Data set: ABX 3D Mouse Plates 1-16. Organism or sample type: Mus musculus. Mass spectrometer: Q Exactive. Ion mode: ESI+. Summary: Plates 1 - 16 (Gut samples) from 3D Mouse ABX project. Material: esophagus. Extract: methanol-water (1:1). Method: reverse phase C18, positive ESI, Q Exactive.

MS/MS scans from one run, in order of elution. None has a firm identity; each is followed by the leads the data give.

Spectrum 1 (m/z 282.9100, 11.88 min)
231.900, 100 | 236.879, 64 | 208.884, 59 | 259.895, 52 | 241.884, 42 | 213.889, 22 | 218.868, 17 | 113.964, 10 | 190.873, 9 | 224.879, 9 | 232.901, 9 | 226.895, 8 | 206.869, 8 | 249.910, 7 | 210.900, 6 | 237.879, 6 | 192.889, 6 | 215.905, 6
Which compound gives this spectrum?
Reads as inorganic or metal-containing ion. Estimated probability 0.80.

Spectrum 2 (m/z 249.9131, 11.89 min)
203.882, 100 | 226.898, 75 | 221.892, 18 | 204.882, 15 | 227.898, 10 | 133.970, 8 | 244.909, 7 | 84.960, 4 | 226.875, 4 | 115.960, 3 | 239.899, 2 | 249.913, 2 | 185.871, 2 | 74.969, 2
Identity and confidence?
Reads as inorganic or metal-containing ion. Estimated probability 0.80.

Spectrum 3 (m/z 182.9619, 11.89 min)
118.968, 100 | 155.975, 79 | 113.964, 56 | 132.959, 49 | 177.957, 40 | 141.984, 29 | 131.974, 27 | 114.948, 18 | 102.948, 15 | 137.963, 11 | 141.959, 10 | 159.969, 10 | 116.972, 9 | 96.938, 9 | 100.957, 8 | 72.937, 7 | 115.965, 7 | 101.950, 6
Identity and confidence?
Reads as inorganic or metal-containing ion. Estimated probability 0.80.

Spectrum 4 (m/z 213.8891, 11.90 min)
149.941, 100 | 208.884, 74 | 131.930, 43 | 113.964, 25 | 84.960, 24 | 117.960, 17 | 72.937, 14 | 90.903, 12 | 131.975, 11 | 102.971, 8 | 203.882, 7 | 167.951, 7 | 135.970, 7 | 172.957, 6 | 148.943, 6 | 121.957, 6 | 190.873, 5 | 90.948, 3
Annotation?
Reads as inorganic or metal-containing ion. Estimated probability 0.80.

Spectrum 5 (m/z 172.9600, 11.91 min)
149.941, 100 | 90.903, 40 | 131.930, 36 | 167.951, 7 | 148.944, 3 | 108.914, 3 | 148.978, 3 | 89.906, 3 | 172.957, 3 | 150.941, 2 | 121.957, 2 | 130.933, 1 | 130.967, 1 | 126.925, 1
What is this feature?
Reads as inorganic or metal-containing ion. Estimated probability 0.80.

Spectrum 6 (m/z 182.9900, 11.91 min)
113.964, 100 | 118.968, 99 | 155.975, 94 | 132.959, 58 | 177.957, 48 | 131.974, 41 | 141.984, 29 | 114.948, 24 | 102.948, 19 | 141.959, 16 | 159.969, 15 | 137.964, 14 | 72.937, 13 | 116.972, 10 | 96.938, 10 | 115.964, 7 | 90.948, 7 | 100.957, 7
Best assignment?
Reads as inorganic or metal-containing ion. Estimated probability 0.80.

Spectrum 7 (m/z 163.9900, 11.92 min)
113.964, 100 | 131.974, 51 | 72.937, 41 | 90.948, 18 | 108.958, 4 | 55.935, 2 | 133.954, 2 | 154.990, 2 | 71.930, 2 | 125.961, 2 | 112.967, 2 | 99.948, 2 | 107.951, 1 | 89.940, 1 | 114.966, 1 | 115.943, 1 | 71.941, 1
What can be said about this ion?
Reads as inorganic or metal-containing ion. Estimated probability 0.80.

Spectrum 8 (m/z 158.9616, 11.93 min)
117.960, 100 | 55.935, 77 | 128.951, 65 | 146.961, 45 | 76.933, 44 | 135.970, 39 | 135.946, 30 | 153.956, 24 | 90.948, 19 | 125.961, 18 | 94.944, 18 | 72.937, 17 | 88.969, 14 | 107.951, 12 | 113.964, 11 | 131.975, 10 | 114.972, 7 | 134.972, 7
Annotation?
Reads as inorganic or metal-containing ion. Estimated probability 0.80.

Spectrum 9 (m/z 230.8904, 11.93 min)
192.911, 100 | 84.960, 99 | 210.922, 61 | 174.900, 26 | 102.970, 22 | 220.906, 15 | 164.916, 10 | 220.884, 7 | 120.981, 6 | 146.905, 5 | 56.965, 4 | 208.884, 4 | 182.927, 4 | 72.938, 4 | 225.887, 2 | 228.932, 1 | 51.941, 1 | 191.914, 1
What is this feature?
Reads as inorganic or metal-containing ion. Estimated probability 0.80.

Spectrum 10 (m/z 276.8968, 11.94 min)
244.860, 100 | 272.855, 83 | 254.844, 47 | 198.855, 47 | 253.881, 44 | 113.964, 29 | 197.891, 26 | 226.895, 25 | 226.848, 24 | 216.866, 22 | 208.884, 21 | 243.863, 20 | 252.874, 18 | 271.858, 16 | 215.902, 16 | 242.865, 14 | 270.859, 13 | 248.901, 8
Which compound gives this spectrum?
Reads as inorganic or metal-containing ion. Estimated probability 0.80.

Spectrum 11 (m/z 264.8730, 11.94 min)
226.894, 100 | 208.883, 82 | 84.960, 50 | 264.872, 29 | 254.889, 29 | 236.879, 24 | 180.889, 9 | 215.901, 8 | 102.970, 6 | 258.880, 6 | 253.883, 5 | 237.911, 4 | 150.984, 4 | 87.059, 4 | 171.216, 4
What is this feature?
Reads as inorganic or metal-containing ion. Estimated probability 0.80.

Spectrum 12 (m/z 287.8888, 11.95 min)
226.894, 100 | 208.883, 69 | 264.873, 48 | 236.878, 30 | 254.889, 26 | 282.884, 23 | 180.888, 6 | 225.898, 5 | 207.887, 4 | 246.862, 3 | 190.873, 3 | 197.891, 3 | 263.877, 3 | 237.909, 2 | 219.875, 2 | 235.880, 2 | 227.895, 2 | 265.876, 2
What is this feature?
Reads as inorganic or metal-containing ion. Estimated probability 0.80.

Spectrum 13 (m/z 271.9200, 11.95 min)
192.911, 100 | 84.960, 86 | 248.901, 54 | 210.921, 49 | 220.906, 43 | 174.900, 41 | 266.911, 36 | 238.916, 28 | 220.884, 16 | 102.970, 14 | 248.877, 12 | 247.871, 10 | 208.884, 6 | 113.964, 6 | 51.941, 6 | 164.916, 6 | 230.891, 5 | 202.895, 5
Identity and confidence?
Reads as inorganic or metal-containing ion. Estimated probability 0.80.

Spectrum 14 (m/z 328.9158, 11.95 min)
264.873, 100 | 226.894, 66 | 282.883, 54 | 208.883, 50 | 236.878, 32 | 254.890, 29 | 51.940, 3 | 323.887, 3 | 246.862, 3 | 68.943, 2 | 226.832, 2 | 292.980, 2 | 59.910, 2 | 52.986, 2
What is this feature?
Reads as inorganic or metal-containing ion. Estimated probability 0.80.

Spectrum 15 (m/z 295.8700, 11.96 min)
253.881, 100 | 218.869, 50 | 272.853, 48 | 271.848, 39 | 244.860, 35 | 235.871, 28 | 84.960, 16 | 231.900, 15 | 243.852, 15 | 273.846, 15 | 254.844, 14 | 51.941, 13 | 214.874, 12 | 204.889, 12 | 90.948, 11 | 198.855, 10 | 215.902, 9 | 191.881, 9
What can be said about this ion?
Reads as inorganic or metal-containing ion. Estimated probability 0.80.

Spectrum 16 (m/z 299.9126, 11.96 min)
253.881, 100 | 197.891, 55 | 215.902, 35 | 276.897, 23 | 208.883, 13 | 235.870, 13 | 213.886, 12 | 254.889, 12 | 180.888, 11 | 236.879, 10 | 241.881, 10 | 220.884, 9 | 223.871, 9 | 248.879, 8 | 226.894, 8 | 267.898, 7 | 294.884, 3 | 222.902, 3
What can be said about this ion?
Reads as inorganic or metal-containing ion. Estimated probability 0.80.

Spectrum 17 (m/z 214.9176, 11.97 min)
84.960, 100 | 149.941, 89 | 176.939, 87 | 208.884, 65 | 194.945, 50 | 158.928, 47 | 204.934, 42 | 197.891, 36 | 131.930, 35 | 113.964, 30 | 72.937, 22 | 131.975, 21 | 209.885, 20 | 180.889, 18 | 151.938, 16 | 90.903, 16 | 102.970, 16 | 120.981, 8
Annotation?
Reads as inorganic or metal-containing ion. Estimated probability 0.80.

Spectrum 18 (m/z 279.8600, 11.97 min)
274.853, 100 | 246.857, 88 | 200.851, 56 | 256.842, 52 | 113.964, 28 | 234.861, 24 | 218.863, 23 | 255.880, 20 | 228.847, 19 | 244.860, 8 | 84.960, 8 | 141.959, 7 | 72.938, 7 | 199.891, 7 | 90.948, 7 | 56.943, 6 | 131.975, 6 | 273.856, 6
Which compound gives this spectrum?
Reads as inorganic or metal-containing ion. Estimated probability 0.65.

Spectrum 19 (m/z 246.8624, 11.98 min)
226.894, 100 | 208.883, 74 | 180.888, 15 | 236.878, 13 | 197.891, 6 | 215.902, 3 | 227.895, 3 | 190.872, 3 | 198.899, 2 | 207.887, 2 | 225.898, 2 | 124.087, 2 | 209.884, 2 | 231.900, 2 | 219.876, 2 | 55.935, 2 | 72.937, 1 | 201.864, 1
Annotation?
Reads as inorganic or metal-containing ion. Estimated probability 0.80.

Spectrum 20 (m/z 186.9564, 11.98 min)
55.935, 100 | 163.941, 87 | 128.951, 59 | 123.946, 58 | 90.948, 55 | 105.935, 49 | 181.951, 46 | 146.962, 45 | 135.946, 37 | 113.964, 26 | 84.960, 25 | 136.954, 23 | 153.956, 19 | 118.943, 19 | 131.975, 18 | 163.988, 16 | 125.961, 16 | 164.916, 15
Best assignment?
Reads as inorganic or metal-containing ion. Estimated probability 0.80.

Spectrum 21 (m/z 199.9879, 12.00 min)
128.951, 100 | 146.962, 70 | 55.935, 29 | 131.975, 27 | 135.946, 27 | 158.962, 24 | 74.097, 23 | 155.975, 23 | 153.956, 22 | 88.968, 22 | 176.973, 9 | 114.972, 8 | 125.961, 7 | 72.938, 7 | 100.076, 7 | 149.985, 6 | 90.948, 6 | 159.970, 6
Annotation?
Reads as inorganic or metal-containing ion. Estimated probability 0.80.

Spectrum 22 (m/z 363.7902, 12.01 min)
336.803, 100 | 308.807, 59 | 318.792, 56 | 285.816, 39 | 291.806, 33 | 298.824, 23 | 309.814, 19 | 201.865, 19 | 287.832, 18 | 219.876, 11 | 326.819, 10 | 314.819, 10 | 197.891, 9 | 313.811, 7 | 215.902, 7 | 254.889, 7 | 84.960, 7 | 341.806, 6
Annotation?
Reads as inorganic or metal-containing ion. Estimated probability 0.80.

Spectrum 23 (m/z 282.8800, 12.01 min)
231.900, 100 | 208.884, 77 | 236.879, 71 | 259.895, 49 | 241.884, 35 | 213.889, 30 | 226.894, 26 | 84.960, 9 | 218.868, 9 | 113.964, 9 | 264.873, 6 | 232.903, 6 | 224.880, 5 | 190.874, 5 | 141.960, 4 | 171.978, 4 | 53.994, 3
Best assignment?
Reads as inorganic or metal-containing ion. Estimated probability 0.80.

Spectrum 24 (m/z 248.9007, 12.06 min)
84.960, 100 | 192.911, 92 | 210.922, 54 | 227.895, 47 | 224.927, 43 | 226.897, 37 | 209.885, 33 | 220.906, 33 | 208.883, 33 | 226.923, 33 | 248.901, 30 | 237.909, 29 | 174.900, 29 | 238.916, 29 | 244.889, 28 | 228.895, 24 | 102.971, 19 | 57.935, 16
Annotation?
Reads as inorganic or metal-containing ion. Estimated probability 0.80.

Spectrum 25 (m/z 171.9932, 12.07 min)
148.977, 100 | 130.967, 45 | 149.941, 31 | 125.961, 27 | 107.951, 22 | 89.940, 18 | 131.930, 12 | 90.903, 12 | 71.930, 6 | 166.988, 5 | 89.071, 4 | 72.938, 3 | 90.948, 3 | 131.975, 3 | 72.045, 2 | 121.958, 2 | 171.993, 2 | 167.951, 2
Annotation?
Reads as inorganic or metal-containing ion. Estimated probability 0.80.
